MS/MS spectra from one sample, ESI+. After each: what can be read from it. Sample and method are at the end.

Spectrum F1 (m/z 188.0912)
strong (>30%): 99.0441 [C5H7O2+]
medium (5-30%): 57.0339 [C3H5O+] 61.0400 69.0338 [C4H5O+] 71.0494 [C4H7O+] 79.0544 [C6H7+] 81.0700 [C6H9+] 83.0492 [C5H7O+] 87.0441 [C4H7O2+] 90.0550 [C3H8NO2+] 95.0492 [C6H7O+] 97.0648 [C6H9O+] 100.0473 101.0596 [C5H9O2+] 109.0648 [C7H9O+] 111.0441 [C6H7O2+] 111.0804 [C7H11O+] 113.0597 [C6H9O2+] 115.0390 [C5H7O3+] 123.0804 125.0597 [C7H9O2+] 129.0546 [C6H9O3+] 153.0547 [C8H9O3+] 153.0911 171.0652 [C8H11O4+]
weak (<5%): 56.9653 93.0699 [C7H9+] 95.0855 [C7H11+] 99.0805 [C6H11O+] 107.0491 123.0441 127.0754 [C7H11O2+] 141.0910 142.0861 143.0704 [C7H11O3+] 170.0808
What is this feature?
Tentatively 2-(4-oxopentanoylamino)propanoic acid, CC(=O)CCC(=O)NC(C)C(=O)O (C8H13NO4, [M+H]+). Estimated probability 0.59. RT 30 s.
Structure candidates for C8H13NO4 [M+H]+, most likely first: 2-(4-oxopentanoylamino)propanoic acid, CC(=O)CCC(=O)NC(C)C(=O)O, p=0.59; other, p=0.41

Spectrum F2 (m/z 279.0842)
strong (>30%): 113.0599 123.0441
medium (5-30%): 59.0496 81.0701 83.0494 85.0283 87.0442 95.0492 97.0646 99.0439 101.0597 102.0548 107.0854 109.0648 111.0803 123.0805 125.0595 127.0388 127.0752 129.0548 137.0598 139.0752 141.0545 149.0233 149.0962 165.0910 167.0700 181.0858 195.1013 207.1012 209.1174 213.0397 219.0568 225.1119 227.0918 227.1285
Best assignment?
Fragments with one fitting formula: 107.0854 C8H11+, 102.0548 C4H8NO2+, 87.0442 C4H7O2+, 85.0283 C4H5O2+, 81.0701 C6H9+, 59.0496 C3H7O+. RT 29 s.

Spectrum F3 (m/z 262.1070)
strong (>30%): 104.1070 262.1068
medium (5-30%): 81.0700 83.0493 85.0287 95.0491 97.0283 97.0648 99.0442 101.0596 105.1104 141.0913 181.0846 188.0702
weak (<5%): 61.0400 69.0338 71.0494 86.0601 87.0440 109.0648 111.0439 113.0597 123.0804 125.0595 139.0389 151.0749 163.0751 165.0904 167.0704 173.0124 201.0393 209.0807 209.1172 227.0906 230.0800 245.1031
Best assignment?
Ion formula probably C14H16NO4+. RT 28 s.

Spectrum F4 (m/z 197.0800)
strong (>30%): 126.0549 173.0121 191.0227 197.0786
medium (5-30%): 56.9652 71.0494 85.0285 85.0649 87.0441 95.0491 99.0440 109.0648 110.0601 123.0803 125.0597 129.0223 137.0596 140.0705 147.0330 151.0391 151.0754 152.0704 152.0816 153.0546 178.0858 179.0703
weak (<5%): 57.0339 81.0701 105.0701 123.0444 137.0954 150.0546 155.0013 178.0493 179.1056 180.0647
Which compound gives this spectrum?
Mass differences fit H2O to 179.0703, CH2O2 to 151.0754, C2H6O to 151.0391, C2H4O2 to 137.0596. Fragments with one fitting formula: 105.0701 C8H9+, 87.0441 C4H7O2+, 85.0285 C4H5O2+, 81.0701 C6H9+, 57.0339 C3H5O+. RT 27 s.

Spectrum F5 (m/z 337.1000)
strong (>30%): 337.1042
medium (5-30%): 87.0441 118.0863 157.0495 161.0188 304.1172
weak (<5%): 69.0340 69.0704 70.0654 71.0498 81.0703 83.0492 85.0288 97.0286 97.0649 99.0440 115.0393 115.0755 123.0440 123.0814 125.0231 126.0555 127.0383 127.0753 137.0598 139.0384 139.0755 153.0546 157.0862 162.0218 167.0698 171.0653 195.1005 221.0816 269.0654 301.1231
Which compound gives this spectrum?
Fragments with one fitting formula: 118.0863 C5H12NO2+, 115.0393 C5H7O3+, 87.0441 C4H7O2+, 85.0288 C4H5O2+, 81.0703 C6H9+, 71.0498 C4H7O+, 70.0654 C4H8N+, 69.0704 C5H9+. RT 28 s.

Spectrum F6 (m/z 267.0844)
strong (>30%): 136.0618 177.0547 [C10H9O3+] 193.0862 [C11H13O3+] 207.0636 267.0852 [precursor]
medium (5-30%): 69.0702 [C5H9+] 81.0701 [C6H9+] 85.0285 [C4H5O2+] 87.0442 [C4H7O2+] 95.0491 [C6H7O+] 97.0285 [C5H5O2+] 99.0441 [C5H7O2+] 105.0700 [C8H9+] 109.0649 [C7H9O+] 122.0713 125.0963 133.0645 [C9H9O+] 135.0805 137.0597 [C8H9O2+] 147.0439 [C9H7O2+] 151.0753 [C9H11O2+] 153.0546 [C8H9O3+] 161.0596 [C10H9O2+] 165.0548 [C9H9O3+] 165.0912 [C10H13O2+] 167.1066 [C10H15O2+] 173.0124 178.0587 179.0701 [C10H11O3+] 182.1175 189.0549 [C11H9O3+] 195.1015 [C11H15O3+] 203.0706 [C12H11O3+] 205.0481 [C11H9O4+] 221.0809 [C12H13O4+] 250.0697
Best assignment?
Ion formula probably C13H15O6+. This scan alone may not settle the call. Estimated probability 0.66. RT 26 s.

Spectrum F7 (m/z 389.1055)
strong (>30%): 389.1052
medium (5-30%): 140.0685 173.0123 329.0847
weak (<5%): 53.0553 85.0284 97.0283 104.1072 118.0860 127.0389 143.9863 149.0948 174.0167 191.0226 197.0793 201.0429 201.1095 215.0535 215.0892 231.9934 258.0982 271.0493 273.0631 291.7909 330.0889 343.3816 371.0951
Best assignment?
The ion is C14H22NaO11+. This ion alone may not settle the call. RT 29 s.

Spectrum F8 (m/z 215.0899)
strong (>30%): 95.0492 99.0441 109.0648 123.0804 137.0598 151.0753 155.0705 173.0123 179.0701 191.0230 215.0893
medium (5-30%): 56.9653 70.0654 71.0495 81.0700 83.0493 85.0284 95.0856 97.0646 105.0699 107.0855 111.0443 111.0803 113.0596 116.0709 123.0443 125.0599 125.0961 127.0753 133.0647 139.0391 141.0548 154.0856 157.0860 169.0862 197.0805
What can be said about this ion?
Mass differences fit H2O to 197.0805, 2 H2O to 179.0701. Fragments with one fitting formula: 107.0855 C8H11+, 105.0699 C8H9+, 95.0856 C7H11+, 85.0284 C4H5O2+, 81.0700 C6H9+, 70.0654 C4H8N+. RT 29 s.

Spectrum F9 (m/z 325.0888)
strong (>30%): 325.0893 [precursor]
medium (5-30%): 85.0286 [C4H5O2+] 192.0768 194.1037
weak (<5%): 69.0338 [C4H5O+] 71.0494 83.0492 [C5H7O+] 87.0442 95.0489 97.0284 [C5H5O2+] 99.0442 [C5H7O2+] 109.0645 115.0388 115.0751 123.0440 127.0388 [C6H7O3+] 129.0549 141.0548 [C7H9O3+] 145.0495 [C6H9O4+] 157.0498 162.0283 173.0117 175.0595 [C7H11O5+] 183.0132 [C4H7O8+] 184.0735 185.0419 [C6H10NaO5+] 191.0221 193.0799 289.1183
Identity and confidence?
Ion formula probably C13H18NaO8+. Estimated probability 0.70. RT 27 s.
Structure candidates for C13H18O8 [M+Na]+, most likely first: Methoxybenzenediol + O-Hex, COc1cc(O)ccc1OC1OC(CO)C(O)C(O)C1O, p=0.06; Tachioside, COc1cc(OC2OC(CO)C(O)C(O)C2O)ccc1O, p=0.04; COc1cc(O)cc(OC2OC(CO)C(O)C(O)C2O)c1, p=0.03; other, p=0.87

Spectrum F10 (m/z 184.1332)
strong (>30%): 95.0492 [C6H7O+] 98.0601 [C5H8NO+] 99.0440 [C5H7O2+] 116.0706 [C5H10NO2+] 125.0597 [C7H9O2+] 141.0547 184.1333 [precursor]
medium (5-30%): 67.0546 [C5H7+] 71.0494 [C4H7O+] 79.0544 [C6H7+] 81.0700 [C6H9+] 83.0493 [C5H7O+] 85.0648 [C5H9O+] 87.0442 [C4H7O2+] 93.0699 [C7H9+] 95.0855 [C7H11+] 96.0808 [C6H10N+] 97.0649 [C6H9O+] 109.0648 [C7H9O+] 111.0442 [C6H7O2+] 111.0804 [C7H11O+] 113.0597 [C6H9O2+] 113.9637 121.0648 [C8H9O+] 123.0440 123.0804 124.0758 [C7H10NO+] 125.0234 137.0598 137.0961 [C9H13O+] 139.0392 139.0755 [C8H11O2+] 142.0862 [C7H12NO2+] 149.0590 165.0911 167.0701
Identity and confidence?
Likely formula C10H17NO2 ([M+H]+, ion C10H18NO2+). Estimated probability 0.89. RT 26 s.

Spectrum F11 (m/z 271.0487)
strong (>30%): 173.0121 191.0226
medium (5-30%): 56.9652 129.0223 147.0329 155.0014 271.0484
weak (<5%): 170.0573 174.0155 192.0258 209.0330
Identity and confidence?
Reads as metal adduct ion. Estimated probability 0.67. RT 27 s.

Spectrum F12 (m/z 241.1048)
strong (>30%): 241.1044 [precursor]
medium (5-30%): 89.0598 [C4H9O2+] 97.0648 [C6H9O+] 99.0441 [C5H7O2+] 125.0962 181.0496 195.1230
weak (<5%): 71.0496 [C4H7O+] 79.0543 [C6H7+] 83.0491 [C5H7O+] 87.0440 [C4H7O2+] 93.0698 [C7H9+] 95.0493 [C6H7O+] 107.0854 [C8H11+] 109.0647 [C7H9O+] 114.0665 123.0801 126.0551 133.0861 135.0800 137.0593 [C8H9O2+] 153.0544 [C8H9O3+] 163.0395 163.0749 [C10H11O2+] 164.0788 165.0909 [C10H13O2+] 167.0697 [C9H11O3+] 173.0129 191.0223 196.0966 210.1235 222.0750 222.1129 223.0586 223.0938 [C10H16NaO4+] 224.0927
Best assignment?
Ion formula probably C10H18NaO5+. This ion alone may not settle the call. Estimated probability 0.59. RT 28 s.

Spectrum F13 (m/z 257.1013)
strong (>30%): 153.0547 [C8H9O3+] 167.0704 [C9H11O3+] 169.0496 [C8H9O4+] 257.0999 [precursor]
medium (5-30%): 71.0494 [C4H7O+] 73.0287 [C3H5O2+] 89.0597 [C4H9O2+] 107.0491 [C7H7O+] 125.0597 [C7H9O2+] 141.0546 [C7H9O3+] 154.0263 154.0580 170.0570 [C8H10O4+•] 173.0122 177.0337 177.0546 [C10H9O3+] 191.0228 207.0652 [C11H11O4+]
weak (<5%): 55.0181 70.0654 79.0545 95.0493 97.0647 99.0440 [C5H7O2+] 109.0285 109.0650 [C7H9O+] 126.0548 140.0685 151.0753 168.0748 171.0611 179.0702 197.0795 225.0745 229.0649 239.0903
Annotation?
Ion formula probably C12H17O6+. Estimated probability 0.56. RT 27 s.

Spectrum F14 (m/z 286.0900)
strong (>30%): 99.0441 [C5H7O2+] 112.0394 [C5H6NO2+] 124.0393 [C6H6NO2+] 143.9870 173.0123 189.0071 191.0228 [C9H5NO4+•] 207.0175 [C9H5NO5+•] 286.0928 [precursor]
medium (5-30%): 56.9653 70.0655 [C4H8N+] 71.0495 [C4H7O+] 85.0286 [C4H5O2+] 88.9685 90.9477 97.0284 [C5H5O2+] 106.0287 [C6H4NO+] 113.0598 [C6H9O2+] 125.0430 125.0962 147.0327 153.0409 [C7H7NO3+•] 154.0610 155.0019 158.0926 158.9740 161.9976 170.9967 188.9850 199.0416 205.0019 214.0281 225.0207 227.0895 250.0709 [C12H12NO5+] 268.0819 [C12H14NO6+]
Which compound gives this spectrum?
Ion formula probably C12H16NO7+. This scan alone may not settle the call. Estimated probability 0.76. RT 26 s.
Structure candidates for C12H15NO7 [M+H]+, most likely first: Buchananine, O=C(OCC1OC(O)C(O)C(O)C1O)c1cccnc1, p=0.18; O=CC(O)C(O)C(O)C(O)COC(=O)c1ccncc1, p=0.04; O=CC(O)C(O)C(O)C(O)COC(=O)c1cccnc1, p=0.04; other, p=0.74

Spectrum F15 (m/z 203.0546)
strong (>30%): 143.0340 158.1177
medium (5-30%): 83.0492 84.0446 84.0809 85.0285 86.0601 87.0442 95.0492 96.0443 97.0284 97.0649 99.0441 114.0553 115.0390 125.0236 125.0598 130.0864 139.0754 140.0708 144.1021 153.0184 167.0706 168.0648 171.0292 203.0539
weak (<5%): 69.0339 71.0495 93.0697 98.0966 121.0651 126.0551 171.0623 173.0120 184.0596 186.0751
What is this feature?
Mass differences fit C2H4O2 to 143.0340. Fragments with one fitting formula: 115.0390 C5H7O3+, 87.0442 C4H7O2+, 85.0285 C4H5O2+, 84.0446 C4H6NO+. RT 25 s.

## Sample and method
Source: Homo sapiens
Acquired on: Q Exactive
Method: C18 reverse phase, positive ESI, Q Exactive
Material: oral cavity swab
Extract: ethanol-water (9:1)
Time: day 6
Repository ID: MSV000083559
